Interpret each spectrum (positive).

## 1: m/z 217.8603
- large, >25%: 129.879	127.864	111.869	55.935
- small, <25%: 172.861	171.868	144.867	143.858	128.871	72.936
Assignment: Likely inorganic or metal-containing ion. (p = 0.80).

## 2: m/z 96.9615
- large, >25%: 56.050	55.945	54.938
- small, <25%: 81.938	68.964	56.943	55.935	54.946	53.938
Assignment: Likely inorganic or metal-containing ion. (p = 0.80).

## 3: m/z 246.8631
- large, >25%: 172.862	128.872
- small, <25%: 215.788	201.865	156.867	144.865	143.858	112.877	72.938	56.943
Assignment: Likely inorganic or metal-containing ion. (p = 0.80).

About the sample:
Organism or sample type: Homo sapiens
MS platform: 6545 Q-TOF LC/MS
Study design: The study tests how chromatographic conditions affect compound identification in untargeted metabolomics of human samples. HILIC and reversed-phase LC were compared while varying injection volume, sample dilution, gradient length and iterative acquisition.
Sample: dose: 25 uL injection
Data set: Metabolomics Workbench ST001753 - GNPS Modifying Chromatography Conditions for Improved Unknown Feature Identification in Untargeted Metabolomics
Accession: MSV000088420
